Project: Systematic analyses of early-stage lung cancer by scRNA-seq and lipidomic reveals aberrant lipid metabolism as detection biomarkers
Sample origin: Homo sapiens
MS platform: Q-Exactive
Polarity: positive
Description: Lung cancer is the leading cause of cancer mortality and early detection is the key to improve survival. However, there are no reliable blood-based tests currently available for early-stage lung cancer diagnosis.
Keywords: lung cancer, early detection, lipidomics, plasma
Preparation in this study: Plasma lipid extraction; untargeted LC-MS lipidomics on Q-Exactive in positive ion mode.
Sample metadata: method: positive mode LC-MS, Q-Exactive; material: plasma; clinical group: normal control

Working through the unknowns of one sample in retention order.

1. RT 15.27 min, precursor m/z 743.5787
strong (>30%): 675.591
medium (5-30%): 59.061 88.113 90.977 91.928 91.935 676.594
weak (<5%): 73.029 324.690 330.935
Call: Low-mass fragments fit 88.113 C5H14N+, 59.061 C2H7N2+.

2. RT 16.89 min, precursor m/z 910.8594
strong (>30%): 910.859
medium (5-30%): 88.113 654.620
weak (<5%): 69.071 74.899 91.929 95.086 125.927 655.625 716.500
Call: Low-mass fragments fit 95.086 C7H11+, 88.113 C5H14N+, 69.071 C5H9+.

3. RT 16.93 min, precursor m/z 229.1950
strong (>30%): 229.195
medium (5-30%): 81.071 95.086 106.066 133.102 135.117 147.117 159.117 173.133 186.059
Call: Composition C17H25+; not identified further.
Peak formulas, by exact mass: 81.071 C6H9+ loss of C11H16; 95.086 C7H11+ loss of C10H14; 133.102 C10H13+ loss of C7H12; 135.117 C10H15+ loss of C7H10; 147.117 C11H15+ loss of C6H10; 159.117 C12H15+ loss of C5H10; 173.133 C13H17+ loss of C4H8; 229.195 C17H25+ (precursor)

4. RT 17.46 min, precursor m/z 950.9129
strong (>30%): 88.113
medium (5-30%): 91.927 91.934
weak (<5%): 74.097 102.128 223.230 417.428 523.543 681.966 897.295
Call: Best ion formula, uncertain: C60H120NO6+.
